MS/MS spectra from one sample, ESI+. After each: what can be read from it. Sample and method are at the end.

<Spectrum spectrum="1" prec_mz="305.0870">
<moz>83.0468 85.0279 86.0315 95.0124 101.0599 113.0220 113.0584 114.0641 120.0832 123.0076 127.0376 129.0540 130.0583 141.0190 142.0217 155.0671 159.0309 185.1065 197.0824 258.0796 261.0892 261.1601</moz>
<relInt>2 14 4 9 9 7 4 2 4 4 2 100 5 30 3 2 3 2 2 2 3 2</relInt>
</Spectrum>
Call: C12H17O9+; most likely C12H16O9 as [M+H]+. No structure assigned. Another ion of the same compound would help confirm this. Observed at 43 s.
Assigned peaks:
- 141.0190 = C6H5O4+ loss of C6H12O5
- 129.0540 = C6H9O3+ loss of C6H8O6
- 101.0599 = C5H9O2+
- 95.0124 = C5H3O2+
- 85.0279 = C4H5O2+

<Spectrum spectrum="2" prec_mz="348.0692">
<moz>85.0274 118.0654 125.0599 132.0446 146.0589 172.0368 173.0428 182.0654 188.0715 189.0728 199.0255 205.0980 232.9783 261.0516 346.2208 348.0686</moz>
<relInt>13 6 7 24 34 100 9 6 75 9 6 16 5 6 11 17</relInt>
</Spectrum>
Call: C14H15NNaO8+; most likely C14H15NO8 as [M+Na]+. No structure assigned. Likely class: Organooxygen compounds. A better scan would help confirm this. Observed at 55 s.
Assigned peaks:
- 348.0686 = C14H15NNaO8+ precursor
- 172.0368 = C8H7NNaO2+ loss of C6H8O6
- 146.0589 = C9H8NO+
- 132.0446 = C8H6NO+
- 125.0599 = C7H9O2+
- 118.0654 = C8H8N+
- 85.0274 = C4H5O2+

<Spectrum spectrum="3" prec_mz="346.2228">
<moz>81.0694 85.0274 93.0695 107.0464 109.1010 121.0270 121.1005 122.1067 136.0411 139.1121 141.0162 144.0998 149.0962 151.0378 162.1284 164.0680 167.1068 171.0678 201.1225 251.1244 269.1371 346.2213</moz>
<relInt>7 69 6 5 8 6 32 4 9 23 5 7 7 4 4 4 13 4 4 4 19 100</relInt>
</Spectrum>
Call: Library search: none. Formula: undetermined. Fragments with one fitting formula: 167.1068 C10H15O2+, 139.1121 C9H15O+, 121.1005 C9H13+, 109.1010 C8H13+, 93.0695 C7H9+, 81.0694 C6H9+. Observed at 45 s.

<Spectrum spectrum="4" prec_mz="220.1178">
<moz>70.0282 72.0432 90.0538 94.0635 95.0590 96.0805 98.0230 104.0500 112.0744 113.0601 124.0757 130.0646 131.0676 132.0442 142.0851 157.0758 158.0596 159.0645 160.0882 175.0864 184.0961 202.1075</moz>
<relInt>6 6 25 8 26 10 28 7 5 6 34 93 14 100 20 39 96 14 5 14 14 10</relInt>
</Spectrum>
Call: [M+H]+ of C9H17NO5, probably pantothenic acid, CC(C)(CO)C(O)C(=O)NCCC(=O)O. Observed at 36 s.
Ranked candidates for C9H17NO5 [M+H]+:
- pantothenic acid, CC(C)(CO)C(O)C(=O)NCCC(=O)O 0.78
- 3-[(2,4-dihydroxy-4-methylpentanoyl)amino]propanoic acid, CC(C)(O)CC(O)C(=O)NCCC(=O)O 0.03
- none of these 0.19
Assigned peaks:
- 202.1075 = C9H16NO4+ loss of H2O
- 184.0961 = C9H14NO3+ loss of 2 H2O
- 142.0851 = C7H12NO2+ loss of C2H6O3
- 132.0442 = C8H6NO+ loss of CH12O4
- 130.0646 = C9H8N+ loss of H10O5
- 124.0757 = C7H10NO+ loss of C2H8O4
- 113.0601 = C6H9O2+ loss of C3H9NO3
- 104.0500 = C7H6N+ loss of C2H12O5
- 98.0230 = C4H4NO2+ loss of C5H14O3
- 96.0805 = C6H10N+ loss of C3H8O5
- 90.0538 = C3H8NO2+ loss of C6H10O3
- 70.0282 = C3H4NO+ loss of C6H14O4

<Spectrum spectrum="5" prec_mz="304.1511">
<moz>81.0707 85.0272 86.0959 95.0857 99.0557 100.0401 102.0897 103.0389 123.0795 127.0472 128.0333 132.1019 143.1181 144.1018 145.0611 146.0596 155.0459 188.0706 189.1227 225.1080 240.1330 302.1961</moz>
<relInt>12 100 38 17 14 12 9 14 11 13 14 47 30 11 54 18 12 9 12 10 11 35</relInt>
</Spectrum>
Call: C12H22N3O6+; most likely C12H21N3O6 as [M+H]+. No structure assigned. Observed at 55 s.
Assigned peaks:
- 240.1330 = C11H18N3O3+ loss of CH2O2 + H2O
- 225.1080 = C7H17N2O6+ loss of C5H5N
- 189.1227 = C8H17N2O3+ loss of C4H5NO3
- 188.0706 = C11H10NO2+ loss of CH12N2O4
- 146.0596 = C9H8NO+ loss of C3H14N2O5
- 145.0611 = C5H9N2O3+ loss of C7H13NO3
- 144.1018 = C7H14NO2+ loss of C5H8N2O4
- 143.1181 = C7H15N2O+ loss of C5H7NO5
- 132.1019 = C6H14NO2+ loss of C6H8N2O4
- 128.0333 = C5H6NO3+ loss of C7H16N2O3
- 123.0795 = C8H11O+ loss of C4H11N3O5
- 103.0389 = C4H7O3+
- 100.0401 = C4H6NO2+
- 99.0557 = C4H7N2O+
- 95.0857 = C7H11+
- 86.0959 = C5H12N+
- 81.0707 = C6H9+

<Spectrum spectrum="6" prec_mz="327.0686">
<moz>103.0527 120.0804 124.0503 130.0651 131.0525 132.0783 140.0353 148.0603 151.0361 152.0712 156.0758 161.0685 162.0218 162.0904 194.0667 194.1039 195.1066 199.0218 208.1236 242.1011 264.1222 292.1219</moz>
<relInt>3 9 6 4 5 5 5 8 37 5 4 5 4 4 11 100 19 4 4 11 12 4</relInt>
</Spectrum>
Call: The ion is C12H16NaO9+. A better scan would help confirm this. Some main peaks are unassigned, so the spectrum may be mixed. Observed at 37 s.

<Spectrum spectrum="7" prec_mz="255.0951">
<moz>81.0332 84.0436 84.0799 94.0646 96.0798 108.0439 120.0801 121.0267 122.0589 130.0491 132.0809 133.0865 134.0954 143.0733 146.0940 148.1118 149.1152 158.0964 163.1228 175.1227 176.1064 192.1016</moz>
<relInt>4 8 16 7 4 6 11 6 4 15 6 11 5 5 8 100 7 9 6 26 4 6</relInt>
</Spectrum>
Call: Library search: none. Candidate ion formulas, none certain: C15H15N2S+ 0.77. If right, neutral C15H14N2S, [M+H]+. Under C15H15N2S+: fragment formulas: 158.0964 C11H12N+, 134.0954 C9H12N+, 132.0809 C9H10N+, 120.0801 C8H10N+, 96.0798 C6H10N+, 94.0646 C6H8N+, 84.0799 C5H10N+. Observed at 45 s.

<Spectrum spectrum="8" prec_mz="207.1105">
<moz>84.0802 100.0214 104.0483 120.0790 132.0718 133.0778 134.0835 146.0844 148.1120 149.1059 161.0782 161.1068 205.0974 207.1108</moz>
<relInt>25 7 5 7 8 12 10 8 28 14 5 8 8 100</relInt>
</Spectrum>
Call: The ion is C9H16N2NaO2+. Another ion of the same compound would help confirm this. Observed at 48 s.

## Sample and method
Source: Homo sapiens
Acquired on: maXis
Clinical group: pregnant
Method: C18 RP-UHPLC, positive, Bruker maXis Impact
Material: urine
Treatment: before probiotic supplement
Study: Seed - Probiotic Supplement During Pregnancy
